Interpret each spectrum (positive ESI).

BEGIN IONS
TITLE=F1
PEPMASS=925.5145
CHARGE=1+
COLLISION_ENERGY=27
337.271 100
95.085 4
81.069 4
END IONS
Likely DLCL 36:4, CCCCCC=CC=CCCCCCCCCC(=O)OCC(O)COP(=O)(O)OCC(O)COP(=O)(O)OCC(O)COC(=O)CCCCCCCCC=CC=CCCCCC or a close isomer (C45H82O15P2, [M+H]+). Confidence 0.74. Retention time: 8.4 min.
Chance of each structure for C45H82O15P2 [M+H]+: 40% DLCL 36:4, CCCCCC=CC=CCCCCCCCCC(=O)OCC(O)COP(=O)(O)OCC(O)COP(=O)(O)OCC(O)COC(=O)CCCCCCCCC=CC=CCCCCC | 60% other
Assigned peaks: 337.271 C21H37O3+

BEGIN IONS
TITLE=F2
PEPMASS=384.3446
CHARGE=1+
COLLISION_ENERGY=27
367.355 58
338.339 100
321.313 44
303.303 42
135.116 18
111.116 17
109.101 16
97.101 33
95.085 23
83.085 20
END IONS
Ion C23H46NO3+, likely [M+H]+ of C23H45NO3; structure open. A better scan would help confirm this. Confidence 0.76. Retention time: 8.4 min.
Assigned peaks: 338.339 C22H44NO+ loss of CH2O2 | 321.313 C22H41O+ loss of CH5NO2 | 303.303 C22H39+ loss of CH7NO3 | 135.116 C10H15+ | 111.116 C8H15+ | 109.101 C8H13+ | 97.101 C7H13+ | 95.085 C7H11+ | 83.085 C6H11+

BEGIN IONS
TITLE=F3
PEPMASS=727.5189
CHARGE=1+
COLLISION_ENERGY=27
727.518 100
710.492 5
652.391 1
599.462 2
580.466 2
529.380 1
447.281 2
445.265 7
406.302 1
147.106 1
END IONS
Tentative composition C41H72N2NaO7+. Confidence 0.54. Retention time: 8.4 min.
Assigned peaks: 727.518 C41H72N2NaO7+ precursor | 710.492 C41H69NNaO7+ loss of NH3

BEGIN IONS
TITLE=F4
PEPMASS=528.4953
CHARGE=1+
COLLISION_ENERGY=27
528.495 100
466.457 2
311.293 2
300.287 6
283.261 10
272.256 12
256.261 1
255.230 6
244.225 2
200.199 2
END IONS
Tentative composition C32H66NO4+. Confidence 0.53. Retention time: 8.4 min.
Chance of each structure for C32H65NO4 [M+H]+: 10% CCCCCCCCCCCCCCCC(=O)OCCN(CCCCCCCCCC)CCOCCO (in silico) | 90% other
Assigned peaks: 528.495 C32H66NO4+ precursor | 466.457 C30H60NO2+ loss of C2H6O2 | 311.293 C20H39O2+ | 300.287 C18H38NO2+ | 283.261 C18H35O2+ | 272.256 C16H34NO2+ | 256.261 C16H34NO+ | 255.230 C16H31O2+ | 244.225 C14H30NO2+ | 200.199 C12H26NO+

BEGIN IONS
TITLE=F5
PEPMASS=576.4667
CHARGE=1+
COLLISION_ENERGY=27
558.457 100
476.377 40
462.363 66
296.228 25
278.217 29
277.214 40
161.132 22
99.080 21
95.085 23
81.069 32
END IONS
Tentative composition C36H63O5+. What was isolated is the M+1 isotope of that ion. Confidence 0.73. Retention time: 8.3 min.

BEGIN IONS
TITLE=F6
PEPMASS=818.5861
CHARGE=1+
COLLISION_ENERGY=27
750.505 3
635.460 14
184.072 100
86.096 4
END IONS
Likely the lipid PC 36:2;O2 (C44H84NO10P, [M+H]+). A better scan would help confirm this. Confidence 0.76. Retention time: 8.4 min.
Assigned peaks: 635.460 C34H68O8P+ | 184.072 C5H15NO4P+

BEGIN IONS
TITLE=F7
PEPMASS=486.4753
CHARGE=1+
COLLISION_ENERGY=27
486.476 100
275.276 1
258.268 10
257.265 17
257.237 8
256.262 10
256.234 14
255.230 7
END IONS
Tentative composition C30H62NO3+. What was isolated is the M+2 isotope of that ion. Retention time: 8.4 min.

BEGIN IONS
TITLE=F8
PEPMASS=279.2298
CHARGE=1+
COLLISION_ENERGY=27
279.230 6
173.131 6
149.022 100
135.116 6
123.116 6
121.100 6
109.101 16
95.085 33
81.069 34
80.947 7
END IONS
Ion formula C18H31O2+; adduct and structure open. Much of the strong signal is not assigned to this ion. Retention time: 8.3 min.

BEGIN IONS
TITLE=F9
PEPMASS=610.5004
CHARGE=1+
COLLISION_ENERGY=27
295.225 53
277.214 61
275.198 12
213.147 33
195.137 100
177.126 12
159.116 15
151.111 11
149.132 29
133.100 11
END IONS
Ion C36H68NO6+, likely [M+NH4]+ of C36H64O6; structure open. Confidence 0.76. Retention time: 8.4 min.
Assigned peaks: 295.225 C18H31O3+ | 277.214 C18H29O2+ | 275.198 C18H27O2+ | 213.147 C12H21O3+ | 195.137 C12H19O2+ | 177.126 C12H17O+ | 159.116 C12H15+ | 151.111 C10H15O+ | 149.132 C11H17+ | 133.100 C10H13+

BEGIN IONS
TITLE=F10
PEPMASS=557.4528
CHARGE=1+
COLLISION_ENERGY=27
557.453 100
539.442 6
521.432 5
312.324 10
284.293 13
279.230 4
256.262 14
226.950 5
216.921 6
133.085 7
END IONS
Tentative composition C36H61O4+. A better scan would help confirm this. Retention time: 8.3 min.

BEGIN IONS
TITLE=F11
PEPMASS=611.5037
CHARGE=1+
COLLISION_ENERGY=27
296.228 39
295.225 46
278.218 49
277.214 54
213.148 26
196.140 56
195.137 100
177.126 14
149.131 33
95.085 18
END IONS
Ion C36H68NO6+, likely [M+NH4]+ of C36H64O6; structure open. What was isolated is the M+1 isotope of that ion. Confidence 0.91. Retention time: 8.4 min.

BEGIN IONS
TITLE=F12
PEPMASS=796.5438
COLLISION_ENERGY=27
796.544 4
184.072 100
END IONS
Tentative composition C42H80NNaO9P+. Likely class: Glycerophospholipids. This ion alone may not settle the call. Confidence 0.82. Retention time: 8.4 min.

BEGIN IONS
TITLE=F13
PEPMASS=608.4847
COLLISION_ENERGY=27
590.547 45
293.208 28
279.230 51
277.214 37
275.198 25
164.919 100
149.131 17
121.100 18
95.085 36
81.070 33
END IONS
Tentative composition C34H67NNaO6+. This ion alone may not settle the call. Confidence 0.87. Retention time: 8.3 min.
Assigned peaks: 149.131 C11H17+ | 121.100 C9H13+ | 95.085 C7H11+ | 81.070 C6H9+

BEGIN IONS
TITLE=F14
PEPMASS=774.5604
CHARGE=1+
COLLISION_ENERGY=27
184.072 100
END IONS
Likely the lipid PC 34:2;O (C42H80NO9P, [M+H]+). Confidence 0.86. Retention time: 8.4 min.
Assigned peaks: 184.072 C5H15NO4P+

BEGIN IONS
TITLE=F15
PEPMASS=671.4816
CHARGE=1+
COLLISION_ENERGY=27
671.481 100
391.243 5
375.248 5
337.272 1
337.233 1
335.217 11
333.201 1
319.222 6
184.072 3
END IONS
Tentative composition C39H68NaO7+. Retention time: 8.4 min.
Assigned peaks: 671.481 C39H68NaO7+ precursor | 319.222 C18H32NaO3+

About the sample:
Sample origin: Helicoverpa armigera
Acquired on: Thermo Fusion Tribrid Orbitrap
Material: whole larvae
Treatment: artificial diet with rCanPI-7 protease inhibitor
Medium: artificial diet
Method: positive mode
Time: early response (0.5-6 h)
This injection: chromatography: Reversed phase; ACQUITY UPLC HSS T3 (100 x 2.1mm,1.8um)
Study: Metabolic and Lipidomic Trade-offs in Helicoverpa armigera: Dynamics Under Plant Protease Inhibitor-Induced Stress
